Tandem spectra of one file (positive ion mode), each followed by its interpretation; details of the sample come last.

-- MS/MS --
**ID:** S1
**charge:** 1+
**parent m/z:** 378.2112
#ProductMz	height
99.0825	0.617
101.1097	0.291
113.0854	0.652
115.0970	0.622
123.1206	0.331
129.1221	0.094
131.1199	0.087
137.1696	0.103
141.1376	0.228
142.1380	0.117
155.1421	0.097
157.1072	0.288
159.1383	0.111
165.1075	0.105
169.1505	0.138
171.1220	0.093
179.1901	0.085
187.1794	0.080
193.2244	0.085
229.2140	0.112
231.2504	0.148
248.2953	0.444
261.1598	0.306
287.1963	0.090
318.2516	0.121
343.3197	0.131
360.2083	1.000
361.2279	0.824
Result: Low-mass fragments fit 159.1383 C9H19O2+, 115.0970 C4H11N4+. Elutes at 150 s.

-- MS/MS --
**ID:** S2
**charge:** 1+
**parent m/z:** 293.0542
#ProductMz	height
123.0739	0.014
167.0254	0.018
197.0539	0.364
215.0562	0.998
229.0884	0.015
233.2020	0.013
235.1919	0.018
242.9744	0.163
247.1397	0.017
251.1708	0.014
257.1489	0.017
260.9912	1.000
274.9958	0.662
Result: Reads as inorganic or metal-containing ion. This scan alone may not settle the call. Elutes at 149 s.

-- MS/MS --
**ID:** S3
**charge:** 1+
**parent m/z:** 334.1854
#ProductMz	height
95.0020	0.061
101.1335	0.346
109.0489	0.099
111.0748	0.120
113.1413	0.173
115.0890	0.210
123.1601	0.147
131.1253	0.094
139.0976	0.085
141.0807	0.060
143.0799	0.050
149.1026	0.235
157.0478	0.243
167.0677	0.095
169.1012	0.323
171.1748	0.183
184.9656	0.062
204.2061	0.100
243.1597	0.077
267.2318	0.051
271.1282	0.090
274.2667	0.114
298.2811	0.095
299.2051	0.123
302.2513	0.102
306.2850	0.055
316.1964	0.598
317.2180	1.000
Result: The ion is C15H28NO7+. This scan alone may not settle the call. Elutes at 145 s.

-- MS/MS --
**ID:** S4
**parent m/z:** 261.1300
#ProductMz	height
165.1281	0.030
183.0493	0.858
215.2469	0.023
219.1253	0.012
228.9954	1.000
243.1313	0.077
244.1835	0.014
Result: Ion formula probably C10H22NaO6+. This ion alone may not settle the call. Much of the strong signal is not assigned to this ion. Elutes at 152 s.

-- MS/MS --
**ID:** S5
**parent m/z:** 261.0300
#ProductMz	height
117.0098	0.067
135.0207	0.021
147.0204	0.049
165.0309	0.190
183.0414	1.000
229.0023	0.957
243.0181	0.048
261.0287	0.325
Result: Reads as metal adduct ion. Elutes at 144 s.

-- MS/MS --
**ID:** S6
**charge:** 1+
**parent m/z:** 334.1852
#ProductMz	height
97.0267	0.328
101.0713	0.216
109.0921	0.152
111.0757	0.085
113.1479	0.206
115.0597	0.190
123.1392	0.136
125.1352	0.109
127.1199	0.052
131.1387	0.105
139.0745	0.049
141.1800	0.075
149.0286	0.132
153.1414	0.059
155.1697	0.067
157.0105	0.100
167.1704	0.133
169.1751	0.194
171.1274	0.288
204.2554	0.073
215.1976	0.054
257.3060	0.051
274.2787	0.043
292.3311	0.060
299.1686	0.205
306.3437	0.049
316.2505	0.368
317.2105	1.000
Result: Ion formula probably C15H28NO7+. The call may need more than this one scan. Much of the strong signal is not assigned to this ion. Elutes at 120 s.

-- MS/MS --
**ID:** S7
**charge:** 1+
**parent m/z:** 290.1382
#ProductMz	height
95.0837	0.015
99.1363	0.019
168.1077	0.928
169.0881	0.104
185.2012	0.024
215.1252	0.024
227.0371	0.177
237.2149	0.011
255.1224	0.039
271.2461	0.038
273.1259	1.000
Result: The ion is C16H20NO4+. This scan alone may not settle the call. Elutes at 147 s.

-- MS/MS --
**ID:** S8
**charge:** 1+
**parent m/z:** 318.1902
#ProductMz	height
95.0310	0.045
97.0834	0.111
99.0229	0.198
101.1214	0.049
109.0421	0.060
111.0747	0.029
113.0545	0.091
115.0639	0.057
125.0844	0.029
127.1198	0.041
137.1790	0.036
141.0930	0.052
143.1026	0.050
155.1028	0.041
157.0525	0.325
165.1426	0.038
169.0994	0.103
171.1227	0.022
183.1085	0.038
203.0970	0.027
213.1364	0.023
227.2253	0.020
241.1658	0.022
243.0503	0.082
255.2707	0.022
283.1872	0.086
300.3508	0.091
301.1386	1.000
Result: The ion is C15H28NO6+. This scan alone may not settle the call. Much of the strong signal is not assigned to this ion. Elutes at 121 s.

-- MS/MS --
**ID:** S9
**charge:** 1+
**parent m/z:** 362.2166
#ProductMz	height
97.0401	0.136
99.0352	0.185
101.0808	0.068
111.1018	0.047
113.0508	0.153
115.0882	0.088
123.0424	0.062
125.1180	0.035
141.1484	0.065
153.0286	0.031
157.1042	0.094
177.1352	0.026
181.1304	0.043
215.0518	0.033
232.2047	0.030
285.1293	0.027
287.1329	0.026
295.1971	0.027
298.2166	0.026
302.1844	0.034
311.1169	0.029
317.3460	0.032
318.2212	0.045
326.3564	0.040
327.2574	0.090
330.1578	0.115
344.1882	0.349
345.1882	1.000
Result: The ion is C17H32NO7+. This scan alone may not settle the call. Elutes at 144 s.

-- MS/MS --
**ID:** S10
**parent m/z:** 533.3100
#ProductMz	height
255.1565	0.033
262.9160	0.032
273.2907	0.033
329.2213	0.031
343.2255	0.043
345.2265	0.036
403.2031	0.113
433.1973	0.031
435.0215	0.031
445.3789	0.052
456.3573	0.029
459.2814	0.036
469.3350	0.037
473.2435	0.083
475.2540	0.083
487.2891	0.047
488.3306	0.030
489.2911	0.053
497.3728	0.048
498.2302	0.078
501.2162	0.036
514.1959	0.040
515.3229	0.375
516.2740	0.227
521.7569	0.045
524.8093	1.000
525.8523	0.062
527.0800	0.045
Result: Ion formula probably C28H46NaO8+. This scan alone may not settle the call. Much of the strong signal is not assigned to this ion. Elutes at 137 s.

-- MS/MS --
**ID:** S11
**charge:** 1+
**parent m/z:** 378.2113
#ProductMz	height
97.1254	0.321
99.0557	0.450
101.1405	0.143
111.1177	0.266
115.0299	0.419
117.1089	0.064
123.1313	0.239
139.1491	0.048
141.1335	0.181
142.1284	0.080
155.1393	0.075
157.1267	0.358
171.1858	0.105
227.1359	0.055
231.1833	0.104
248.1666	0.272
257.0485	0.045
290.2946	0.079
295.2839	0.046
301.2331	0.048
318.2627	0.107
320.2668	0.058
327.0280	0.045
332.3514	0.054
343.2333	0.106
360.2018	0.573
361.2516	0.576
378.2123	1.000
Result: Losses from the precursor: H2O to 360.2018. Low-mass fragments fit 171.1858 C10H23N2+, 99.0557 C4H7N2O+. Elutes at 119 s.

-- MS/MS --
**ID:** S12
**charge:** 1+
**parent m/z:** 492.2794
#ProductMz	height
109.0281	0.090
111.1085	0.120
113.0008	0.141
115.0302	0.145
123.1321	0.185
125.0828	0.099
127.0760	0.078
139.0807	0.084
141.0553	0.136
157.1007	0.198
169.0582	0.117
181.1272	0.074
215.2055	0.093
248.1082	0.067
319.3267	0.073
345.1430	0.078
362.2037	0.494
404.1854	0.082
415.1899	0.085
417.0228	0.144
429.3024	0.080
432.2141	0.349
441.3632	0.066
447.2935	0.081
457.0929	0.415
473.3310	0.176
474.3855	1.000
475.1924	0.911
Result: The ion is C23H42NO10+. This scan alone may not settle the call. Elutes at 116 s.

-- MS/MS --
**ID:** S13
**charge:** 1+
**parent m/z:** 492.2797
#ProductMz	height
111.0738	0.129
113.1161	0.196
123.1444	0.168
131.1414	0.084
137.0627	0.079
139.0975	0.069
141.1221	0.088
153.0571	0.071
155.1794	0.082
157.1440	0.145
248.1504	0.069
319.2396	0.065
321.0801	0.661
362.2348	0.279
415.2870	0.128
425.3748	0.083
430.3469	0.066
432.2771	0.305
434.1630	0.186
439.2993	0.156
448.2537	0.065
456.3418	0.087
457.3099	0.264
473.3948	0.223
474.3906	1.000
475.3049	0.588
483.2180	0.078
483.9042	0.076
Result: The ion is C23H42NO10+. This scan alone may not settle the call. Elutes at 148 s.

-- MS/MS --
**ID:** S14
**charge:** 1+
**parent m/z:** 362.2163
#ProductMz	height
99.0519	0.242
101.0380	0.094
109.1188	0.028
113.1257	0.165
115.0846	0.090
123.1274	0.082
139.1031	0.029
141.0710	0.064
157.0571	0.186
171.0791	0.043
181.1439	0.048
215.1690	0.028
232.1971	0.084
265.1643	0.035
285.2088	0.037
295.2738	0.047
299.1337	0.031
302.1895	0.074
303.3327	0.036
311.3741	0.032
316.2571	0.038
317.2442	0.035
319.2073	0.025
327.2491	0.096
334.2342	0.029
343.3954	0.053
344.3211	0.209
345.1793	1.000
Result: The ion is C17H32NO7+. This scan alone may not settle the call. Elutes at 120 s.

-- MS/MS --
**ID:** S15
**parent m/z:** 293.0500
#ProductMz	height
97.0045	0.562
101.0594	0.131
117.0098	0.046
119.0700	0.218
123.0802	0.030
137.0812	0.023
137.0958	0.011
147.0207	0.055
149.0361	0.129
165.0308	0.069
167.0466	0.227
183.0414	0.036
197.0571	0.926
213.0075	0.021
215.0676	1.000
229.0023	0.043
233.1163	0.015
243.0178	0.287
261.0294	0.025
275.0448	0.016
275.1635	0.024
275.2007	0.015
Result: Low-mass fragments fit 119.0700 C5H11O3+, 101.0594 C5H9O2+. Elutes at 141 s.

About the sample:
Mass spectrometer: LTQ Velos ETD
Run type: pooled QC
Method: LC-MS/MS lipidomics positive mode
Project: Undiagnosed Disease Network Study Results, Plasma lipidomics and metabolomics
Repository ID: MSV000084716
